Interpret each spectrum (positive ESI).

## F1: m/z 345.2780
**Intense (50-100%)** 165.0911 [C10H13O2+]
**Moderate (15-50%)** 90.9766
**Faint (0-15%)** 57.0703 / 64.9777 / 65.0316 / 67.9385 / 69.0701 / 70.0652 / 80.9480 / 81.0699 [C6H9+] / 88.0757 / 89.0597 / 91.8897 / 91.8921 / 95.0855 [C7H11+] / 106.0863 / 109.1013 / 123.1167 [C9H15+] / 158.9648 / 166.0944 / 205.1223 [C13H17O2+] / 278.9339
Result: Best ion formula, uncertain: C23H37O2+. Eluted at 362 s.
Candidates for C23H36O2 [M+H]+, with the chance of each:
- 2-dec-2-enyl-2,5,7,8-tetramethyl-3,4-dihydrochromen-6-ol, CCCCCCCC=CCC1(C)CCc2c(C)c(O)c(C)c(C)c2O1: 0.13
- Cc1c(C)c2c(c(C)c1O)CCC(C)(C(C)(C)CCC1CC1(C)C)O2: 0.05
- none of these: 0.82

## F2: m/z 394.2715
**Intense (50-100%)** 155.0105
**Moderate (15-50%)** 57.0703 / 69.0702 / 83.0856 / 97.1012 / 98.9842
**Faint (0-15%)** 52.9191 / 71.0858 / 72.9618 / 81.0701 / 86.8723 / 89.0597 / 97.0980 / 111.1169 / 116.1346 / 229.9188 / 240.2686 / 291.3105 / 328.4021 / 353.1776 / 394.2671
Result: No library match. Candidate ion formulas, none certain: C19H41NO5P+ 0.48. Fragments with one fitting formula: 111.1169 C8H15+, 97.1012 C7H13+, 89.0597 C4H9O2+, 83.0856 C6H11+, 81.0701 C6H9+, 71.0858 C5H11+, 69.0702 C5H9+, 57.0703 C4H9+. Eluted at 335 s.

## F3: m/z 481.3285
**Intense (50-100%)** 165.0911 [C10H13O2+]
**Moderate (15-50%)** 64.9778 / 89.0598 / 90.9767 / 166.0944 / 481.3285 [precursor]
**Faint (0-15%)** 63.9147 / 80.9481 / 91.0568 / 91.8906 / 95.0856 [C7H11+] / 133.0864 / 158.9645 / 173.8569 / 177.1124 / 210.9081 / 226.9520 / 278.8952 / 282.0332 / 315.2323 [C21H31O2+] / 319.2602 [C19H36NaO2+] / 337.8734 / 345.2383 / 351.1559
Result: Best ion formula, uncertain: C29H46NaO4+. Eluted at 367 s.

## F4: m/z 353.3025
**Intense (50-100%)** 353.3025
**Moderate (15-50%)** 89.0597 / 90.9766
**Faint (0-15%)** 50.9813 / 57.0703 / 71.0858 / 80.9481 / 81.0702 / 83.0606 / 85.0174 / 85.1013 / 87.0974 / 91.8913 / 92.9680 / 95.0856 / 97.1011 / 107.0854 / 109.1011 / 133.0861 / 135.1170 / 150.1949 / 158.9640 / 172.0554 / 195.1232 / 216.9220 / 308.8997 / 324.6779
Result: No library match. No confident formula. Fragments with one fitting formula: 135.1170 C10H15+, 133.0861 C6H13O3+, 109.1011 C8H13+, 107.0854 C8H11+, 97.1011 C7H13+, 95.0856 C7H11+, 89.0597 C4H9O2+, 85.1013 C6H13+, 83.0606 C4H7N2+, 81.0702 C6H9+, 71.0858 C5H11+, 57.0703 C4H9+. Often a marker: 133.0861 (polyethylene glycol unit), 89.0597 (polyethylene glycol unit); isomers are possible. Eluted at 323 s.

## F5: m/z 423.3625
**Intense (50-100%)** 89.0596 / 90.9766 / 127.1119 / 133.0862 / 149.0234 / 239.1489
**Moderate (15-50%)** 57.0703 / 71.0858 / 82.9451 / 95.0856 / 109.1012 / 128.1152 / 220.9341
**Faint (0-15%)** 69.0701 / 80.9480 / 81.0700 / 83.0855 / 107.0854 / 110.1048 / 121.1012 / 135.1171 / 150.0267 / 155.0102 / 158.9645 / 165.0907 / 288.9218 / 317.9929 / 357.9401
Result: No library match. No confident formula. Fragments with one fitting formula: 135.1171 C10H15+, 133.0862 C6H13O3+, 127.1119 C8H15O+, 121.1012 C9H13+, 109.1012 C8H13+, 107.0854 C8H11+, 95.0856 C7H11+, 89.0596 C4H9O2+, 83.0855 C6H11+, 81.0700 C6H9+, 71.0858 C5H11+, 69.0701 C5H9+, 57.0703 C4H9+. Often a marker: 133.0862 (polyethylene glycol unit), 89.0596 (polyethylene glycol unit); isomers are possible. Eluted at 390 s.

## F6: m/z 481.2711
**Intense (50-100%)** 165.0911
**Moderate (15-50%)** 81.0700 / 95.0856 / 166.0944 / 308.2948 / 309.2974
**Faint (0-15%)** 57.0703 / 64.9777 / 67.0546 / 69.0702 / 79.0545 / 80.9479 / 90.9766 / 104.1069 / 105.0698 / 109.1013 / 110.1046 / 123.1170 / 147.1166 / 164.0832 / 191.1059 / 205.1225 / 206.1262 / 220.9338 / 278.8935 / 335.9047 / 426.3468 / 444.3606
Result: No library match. No confident formula. Fragments with one fitting formula: 165.0911 C10H13O2+, 147.1166 C11H15+, 123.1170 C9H15+, 109.1013 C8H13+, 105.0698 C8H9+, 104.1069 C5H14NO+, 95.0856 C7H11+, 81.0700 C6H9+, 69.0702 C5H9+, 57.0703 C4H9+. Eluted at 330 s.

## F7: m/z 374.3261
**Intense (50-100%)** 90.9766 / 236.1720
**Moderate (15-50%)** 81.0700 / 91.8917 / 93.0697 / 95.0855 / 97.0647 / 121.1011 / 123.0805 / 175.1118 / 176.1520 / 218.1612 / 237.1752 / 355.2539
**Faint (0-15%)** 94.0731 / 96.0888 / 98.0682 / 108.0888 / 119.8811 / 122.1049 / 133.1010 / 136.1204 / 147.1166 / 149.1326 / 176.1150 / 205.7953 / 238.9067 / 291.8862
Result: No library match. No confident formula. Fragments with one fitting formula: 149.1326 C11H17+, 147.1166 C11H15+, 133.1010 C10H13+, 123.0805 C8H11O+, 121.1011 C9H13+, 97.0647 C6H9O+, 95.0855 C7H11+, 93.0697 C7H9+, 81.0700 C6H9+. Eluted at 322 s.

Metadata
Sample origin: Homo sapiens
Mass spectrometer: Q Exactive
Study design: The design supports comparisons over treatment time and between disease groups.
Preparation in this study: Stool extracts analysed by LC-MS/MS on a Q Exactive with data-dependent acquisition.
Run details: clinical group: Crohn's disease; material: feces; time: week 3
Title: Untargeted Metabolomics Samples UCSD
